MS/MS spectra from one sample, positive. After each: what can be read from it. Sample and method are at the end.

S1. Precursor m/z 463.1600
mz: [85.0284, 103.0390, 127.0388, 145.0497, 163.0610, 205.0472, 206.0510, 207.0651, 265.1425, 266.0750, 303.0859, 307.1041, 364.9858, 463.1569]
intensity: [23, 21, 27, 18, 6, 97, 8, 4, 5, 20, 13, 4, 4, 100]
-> [M+Na]+ of C21H28O10; best candidate, uncertain: COc1cc(C(O)C(CO)Oc2c(OC)cc(C(O)C(O)CO)cc2OC)ccc1O. A better scan would help confirm this. Estimated probability 0.53. It comes off at 1.6 min.
Possible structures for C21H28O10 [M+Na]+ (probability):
  COc1cc(C(O)C(CO)Oc2c(OC)cc(C(O)C(O)CO)cc2OC)ccc1O 0.53
  something else 0.47

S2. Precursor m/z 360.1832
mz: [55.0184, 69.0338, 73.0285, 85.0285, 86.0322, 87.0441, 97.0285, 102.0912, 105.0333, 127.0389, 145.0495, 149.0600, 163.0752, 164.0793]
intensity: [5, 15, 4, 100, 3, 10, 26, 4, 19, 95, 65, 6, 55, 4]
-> Low-mass fragments fit 127.0389 C6H7O3+, 97.0285 C5H5O2+, 85.0285 C4H5O2+. Tentative formulas, best first: C17H30NO5S+ (88% of fragment height). Top candidate: [M+H]+ of C17H29NO5S. It comes off at 1.5 min.

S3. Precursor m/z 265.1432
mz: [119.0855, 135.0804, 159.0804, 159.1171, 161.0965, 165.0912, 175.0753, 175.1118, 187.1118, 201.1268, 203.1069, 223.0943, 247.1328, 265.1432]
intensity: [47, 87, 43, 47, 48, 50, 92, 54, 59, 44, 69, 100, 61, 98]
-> Precursor loses H2O to 247.1328, CH2O2 + H2O to 201.1268, C6H10O4 to 119.0855. Peaks explained: 203.1069 C13H15O2+, 175.0753 C11H11O2+, 135.0804 C9H11O+. Ion C15H21O4+, likely [M+H]+ of C15H20O4; structure open. Estimated probability 0.83. It comes off at 1.5 min.

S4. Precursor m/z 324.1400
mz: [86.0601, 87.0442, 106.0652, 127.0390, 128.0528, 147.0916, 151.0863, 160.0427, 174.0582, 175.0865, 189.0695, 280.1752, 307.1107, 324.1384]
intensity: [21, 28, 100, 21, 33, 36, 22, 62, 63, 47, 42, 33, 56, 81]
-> Low-mass fragments fit 127.0390 C6H7O3+, 106.0652 C7H8N+, 87.0442 C4H7O2+. It comes off at 1.5 min.

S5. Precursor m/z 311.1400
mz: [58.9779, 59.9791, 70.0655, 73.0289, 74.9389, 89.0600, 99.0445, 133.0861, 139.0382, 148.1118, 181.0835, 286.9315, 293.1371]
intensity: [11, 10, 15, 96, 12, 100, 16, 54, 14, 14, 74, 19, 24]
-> Low-mass fragments fit 133.0861 C6H13O3+, 89.0600 C4H9O2+, 73.0289 C3H5O2+. Often a marker: 133.0861 (polyethylene glycol unit), 89.0600 (polyethylene glycol unit); isomers are possible. It comes off at 1.4 min.

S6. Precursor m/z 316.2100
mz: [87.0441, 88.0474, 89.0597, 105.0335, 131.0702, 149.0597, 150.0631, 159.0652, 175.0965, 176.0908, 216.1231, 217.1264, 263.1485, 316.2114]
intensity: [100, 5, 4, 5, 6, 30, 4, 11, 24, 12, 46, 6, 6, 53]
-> Ion C16H30NO5+, likely [M+H]+ of C16H29NO5; structure open. A better scan would help confirm this. Estimated probability 0.74. It comes off at 1.5 min.
Possible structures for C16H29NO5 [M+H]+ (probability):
  COC(=O)CCC(=O)OCCN1C(C)(C)CC(O)CC1(C)C 0.35
  C=C(CC(=O)OC)OOCCN1C(C)(C)CC(O)CC1(C)C 0.04
  something else 0.61

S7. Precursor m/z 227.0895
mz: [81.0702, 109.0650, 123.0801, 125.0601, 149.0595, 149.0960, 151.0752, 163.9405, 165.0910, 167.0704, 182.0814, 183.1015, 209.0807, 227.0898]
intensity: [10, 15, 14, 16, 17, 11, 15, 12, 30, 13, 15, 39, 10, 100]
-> Composition C9H16NaO5+; not identified further. This ion alone may not settle the call. It comes off at 1.5 min.

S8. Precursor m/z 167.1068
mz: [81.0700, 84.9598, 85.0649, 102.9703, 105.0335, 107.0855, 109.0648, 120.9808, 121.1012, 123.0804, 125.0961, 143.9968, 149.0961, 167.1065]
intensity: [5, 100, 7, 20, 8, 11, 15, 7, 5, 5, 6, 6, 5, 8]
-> Precursor loses C2H4O2 to 107.0855. Ion C10H15O2+, likely [M+H]+ of C10H14O2; structure open. Much of the strong signal is not assigned to this ion. It comes off at 1.5 min.

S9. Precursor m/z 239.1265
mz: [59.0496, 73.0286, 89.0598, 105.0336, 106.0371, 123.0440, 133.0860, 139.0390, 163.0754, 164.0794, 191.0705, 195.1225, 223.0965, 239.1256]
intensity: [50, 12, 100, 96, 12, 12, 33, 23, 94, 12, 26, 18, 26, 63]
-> Low-mass fragments fit 133.0860 C6H13O3+, 89.0598 C4H9O2+, 59.0496 C3H7O+. Often a marker: 133.0860 (polyethylene glycol unit), 89.0598 (polyethylene glycol unit); isomers are possible. It comes off at 1.5 min.

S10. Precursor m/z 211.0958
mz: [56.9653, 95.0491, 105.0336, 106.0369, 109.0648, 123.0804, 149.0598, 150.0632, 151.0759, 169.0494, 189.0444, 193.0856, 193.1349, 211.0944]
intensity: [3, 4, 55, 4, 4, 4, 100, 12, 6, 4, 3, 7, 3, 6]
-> Main product ions: 193.0856 C11H13O3+, 149.0598 C9H9O2+, 105.0336 C7H5O+. Tentatively 2-(2-Hydroxyethoxy)ethyl benzoate, O=C(OCCOCCO)c1ccccc1 or a related isomer (C11H14O4, [M+H]+). Class: Benzene and substituted derivatives. Estimated probability 0.52. It comes off at 1.6 min.
Possible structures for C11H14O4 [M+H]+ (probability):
  2-(2-Hydroxyethoxy)ethyl benzoate, O=C(OCCOCCO)c1ccccc1 0.43
  something else 0.57

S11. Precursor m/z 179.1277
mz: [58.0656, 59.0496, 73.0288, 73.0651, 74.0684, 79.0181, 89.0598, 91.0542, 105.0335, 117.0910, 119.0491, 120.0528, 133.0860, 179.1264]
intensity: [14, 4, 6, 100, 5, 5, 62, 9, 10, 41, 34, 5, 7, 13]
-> Tentatively 2-[2-(2-Ethoxyethoxy)ethoxy]ethanol, CCOCCOCCOCCO or a related isomer (C8H18O4, [M+H]+). Class: Organooxygen compounds. Estimated probability 0.57. It comes off at 1.5 min.
Possible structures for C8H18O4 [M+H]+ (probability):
  2-[2-(2-Ethoxyethoxy)ethoxy]ethanol, CCOCCOCCOCCO 0.42
  something else 0.58

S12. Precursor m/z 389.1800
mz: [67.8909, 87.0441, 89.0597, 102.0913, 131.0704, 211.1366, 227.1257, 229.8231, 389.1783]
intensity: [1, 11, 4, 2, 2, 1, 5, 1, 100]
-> Low-mass fragments fit 131.0704 C6H11O3+, 89.0597 C4H9O2+, 87.0441 C4H7O2+. Often a marker: 89.0597 (polyethylene glycol unit); isomers are possible. It comes off at 1.6 min.

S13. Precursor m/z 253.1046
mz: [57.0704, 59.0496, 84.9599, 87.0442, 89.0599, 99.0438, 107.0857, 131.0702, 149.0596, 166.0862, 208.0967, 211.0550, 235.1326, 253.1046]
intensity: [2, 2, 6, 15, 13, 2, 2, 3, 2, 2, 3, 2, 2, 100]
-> Fragment formulas: 149.0596 C9H9O2+, 131.0702 C6H11O3+, 99.0438 C5H7O2+, 89.0599 C4H9O2+, 87.0442 C4H7O2+, 59.0496 C3H7O+. Best ion formula, uncertain: C11H18NaO5+. Estimated probability 0.80. It comes off at 1.6 min.

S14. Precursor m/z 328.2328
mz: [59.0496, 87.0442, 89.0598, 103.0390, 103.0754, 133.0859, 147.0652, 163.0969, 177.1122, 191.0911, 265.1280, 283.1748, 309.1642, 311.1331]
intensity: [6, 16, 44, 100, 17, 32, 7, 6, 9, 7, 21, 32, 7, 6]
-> Precursor loses C2H7N to 283.1748. Fragment formulas: 133.0859 C6H13O3+, 103.0390 C4H7O3+, 89.0598 C4H9O2+. Ion C14H34NO7+, likely [M+NH4]+ of C14H30O7; structure open. Class: Organooxygen compounds. Estimated probability 0.87. It comes off at 1.6 min.

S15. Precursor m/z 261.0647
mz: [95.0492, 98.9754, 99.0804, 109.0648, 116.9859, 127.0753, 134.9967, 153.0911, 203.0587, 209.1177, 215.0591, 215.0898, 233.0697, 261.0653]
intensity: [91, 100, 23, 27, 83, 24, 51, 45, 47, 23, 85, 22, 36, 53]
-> Likely calcium adduct ion: CaC9H17O6+. Estimated probability 0.55. It comes off at 1.4 min.

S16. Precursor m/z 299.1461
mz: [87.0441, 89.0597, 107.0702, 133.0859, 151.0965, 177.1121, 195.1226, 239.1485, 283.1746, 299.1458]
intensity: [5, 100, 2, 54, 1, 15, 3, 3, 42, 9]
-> Ion C13H24NaO6+, likely [M+Na]+ of C13H24O6; structure open. A better scan would help confirm this. Estimated probability 0.86. It comes off at 1.5 min.

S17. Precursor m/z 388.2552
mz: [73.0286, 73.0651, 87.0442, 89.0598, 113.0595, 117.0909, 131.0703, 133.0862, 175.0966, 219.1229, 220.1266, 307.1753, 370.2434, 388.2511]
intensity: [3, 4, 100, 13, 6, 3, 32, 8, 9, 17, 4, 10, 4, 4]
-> [M+NH4]+ of C16H34O9; best candidate, uncertain: Octaethylene glycol, OCCOCCOCCOCCOCCOCCOCCOCCO. Class: Organooxygen compounds. Estimated probability 0.66. It comes off at 1.6 min.
Possible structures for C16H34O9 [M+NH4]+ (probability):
  Octaethylene glycol, OCCOCCOCCOCCOCCOCCOCCOCCO 0.66
  something else 0.34

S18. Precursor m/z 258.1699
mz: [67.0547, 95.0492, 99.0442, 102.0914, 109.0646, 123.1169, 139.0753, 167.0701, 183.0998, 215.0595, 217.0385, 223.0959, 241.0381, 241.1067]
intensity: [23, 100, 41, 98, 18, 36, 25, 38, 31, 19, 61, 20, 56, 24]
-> Main product ions: 123.1169 C9H15+, 99.0442 C5H7O2+, 95.0492 C6H7O+. Best ion formula, uncertain: C13H24NO4+. Estimated probability 0.79. It comes off at 1.6 min.

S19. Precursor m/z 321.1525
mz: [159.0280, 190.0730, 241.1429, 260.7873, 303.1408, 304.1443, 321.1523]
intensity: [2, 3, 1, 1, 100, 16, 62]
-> Tentative formulas, best first: C18H25O3S+ (51% of fragment height). It comes off at 1.4 min.

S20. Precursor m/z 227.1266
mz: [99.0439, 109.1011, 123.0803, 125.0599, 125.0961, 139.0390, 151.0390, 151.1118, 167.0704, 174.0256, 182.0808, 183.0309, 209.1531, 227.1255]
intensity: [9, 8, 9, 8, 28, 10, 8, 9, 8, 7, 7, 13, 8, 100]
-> Low-mass fragments fit 151.1118 C10H15O+, 139.0390 C7H7O3+, 125.0961 C8H13O+. It comes off at 1.6 min.

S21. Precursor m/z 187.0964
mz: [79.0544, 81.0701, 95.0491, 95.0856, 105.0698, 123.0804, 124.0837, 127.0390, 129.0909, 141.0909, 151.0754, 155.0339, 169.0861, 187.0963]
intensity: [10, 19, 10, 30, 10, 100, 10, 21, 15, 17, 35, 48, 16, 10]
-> Precursor loses H2O to 169.0861, 2 H2O to 151.0754, CH2O2 to 141.0909, CH2O2 + H2O to 123.0804. Ion C9H15O4+, likely [M+H]+ of C9H14O4; structure open. Estimated probability 0.87. It comes off at 1.5 min.

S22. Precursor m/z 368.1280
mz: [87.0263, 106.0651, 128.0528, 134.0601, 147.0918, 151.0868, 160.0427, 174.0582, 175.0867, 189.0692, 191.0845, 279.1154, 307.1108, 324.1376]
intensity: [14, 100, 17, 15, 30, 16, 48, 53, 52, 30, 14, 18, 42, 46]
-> Precursor loses CO2 to 324.1376. Assigned ions: 174.0582 C7H12NO2S+, 106.0651 C7H8N+. Tentatively CC1(C)SC(C(NC(=O)C(N)c2ccccc2)C(=O)O)NC1C(=O)O or a related isomer (C16H21N3O5S, [M+H]+). Class: Carboxylic acids and derivatives. Estimated probability 0.60. It comes off at 1.5 min.
Possible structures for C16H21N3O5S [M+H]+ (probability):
  CC1(C)SC(C(NC(=O)C(N)c2ccccc2)C(=O)O)NC1C(=O)O 0.60
  something else 0.40

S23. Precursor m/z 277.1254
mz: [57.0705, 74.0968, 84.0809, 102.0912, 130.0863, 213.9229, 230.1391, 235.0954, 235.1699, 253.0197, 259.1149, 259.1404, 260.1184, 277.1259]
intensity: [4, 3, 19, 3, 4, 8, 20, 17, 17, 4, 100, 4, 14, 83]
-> Precursor loses H2O to 259.1149. Main product ions: 259.1149 C8H15N6O4+, 84.0809 C5H10N+, 57.0705 C4H9+. Best ion formula, uncertain: C8H17N6O5+. Estimated probability 0.65. It comes off at 1.4 min.
Possible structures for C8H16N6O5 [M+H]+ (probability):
  OCNc1nc(N(CO)CO)nc(N(CO)CO)n1 0.38
  something else 0.62

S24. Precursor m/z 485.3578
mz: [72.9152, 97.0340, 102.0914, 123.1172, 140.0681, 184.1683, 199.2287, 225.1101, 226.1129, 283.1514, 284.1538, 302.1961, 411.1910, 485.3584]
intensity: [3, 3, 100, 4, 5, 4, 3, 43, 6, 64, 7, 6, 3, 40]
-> Best ion formula, uncertain: C26H49N2O6+. A better scan would help confirm this. It comes off at 1.4 min.

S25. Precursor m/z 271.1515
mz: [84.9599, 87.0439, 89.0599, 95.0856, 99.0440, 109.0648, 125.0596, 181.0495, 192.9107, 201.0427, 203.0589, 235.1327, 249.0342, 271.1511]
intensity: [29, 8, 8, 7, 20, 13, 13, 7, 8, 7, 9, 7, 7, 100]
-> Low-mass fragments fit 95.0856 C7H11+, 89.0599 C4H9O2+, 87.0439 C4H7O2+. Often a marker: 89.0599 (polyethylene glycol unit); isomers are possible. It comes off at 1.6 min.

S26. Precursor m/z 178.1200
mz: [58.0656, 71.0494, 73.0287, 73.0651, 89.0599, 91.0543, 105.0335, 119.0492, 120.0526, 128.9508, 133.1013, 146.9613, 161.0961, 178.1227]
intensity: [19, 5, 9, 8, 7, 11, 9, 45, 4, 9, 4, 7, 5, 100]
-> Low-mass fragments fit 73.0651 C4H9O+, 73.0287 C3H5O2+, 58.0656 C3H8N+. It comes off at 1.6 min.

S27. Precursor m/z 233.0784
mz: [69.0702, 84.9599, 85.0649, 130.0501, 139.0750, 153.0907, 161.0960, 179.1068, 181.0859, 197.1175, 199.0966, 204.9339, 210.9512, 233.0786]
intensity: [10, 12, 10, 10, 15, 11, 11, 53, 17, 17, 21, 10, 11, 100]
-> Best ion formula, uncertain: C11H14NaO4+. A better scan would help confirm this. It comes off at 1.5 min.

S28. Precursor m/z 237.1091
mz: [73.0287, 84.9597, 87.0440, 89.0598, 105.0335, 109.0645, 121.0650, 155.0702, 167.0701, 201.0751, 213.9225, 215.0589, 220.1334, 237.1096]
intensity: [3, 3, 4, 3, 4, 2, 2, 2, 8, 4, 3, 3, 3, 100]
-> Low-mass fragments fit 89.0598 C4H9O2+, 87.0440 C4H7O2+, 73.0287 C3H5O2+. Often a marker: 89.0598 (polyethylene glycol unit); isomers are possible. It comes off at 1.6 min.

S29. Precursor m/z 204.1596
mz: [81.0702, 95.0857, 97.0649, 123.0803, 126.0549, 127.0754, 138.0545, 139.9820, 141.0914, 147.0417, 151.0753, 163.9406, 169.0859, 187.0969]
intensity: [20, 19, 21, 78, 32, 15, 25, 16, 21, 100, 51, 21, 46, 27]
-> Main product ions: 141.0914 C8H13O2+, 127.0754 C7H11O2+, 123.0803 C8H11O+, 97.0649 C6H9O+, 95.0857 C7H11+, 81.0702 C6H9+. Ion C10H22NO3+, likely [M+NH4]+ of C10H18O3; structure open. Much of the strong signal is not assigned to this ion. It comes off at 1.4 min.

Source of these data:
Source: Homo sapiens
MS platform: Q Exactive
Extract: ethanol-water (9:1)
Material: oral cavity swab
Method: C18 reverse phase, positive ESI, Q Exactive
Time: day 3
Keywords: SEED, untargeted metabolomics, fecal
Accession: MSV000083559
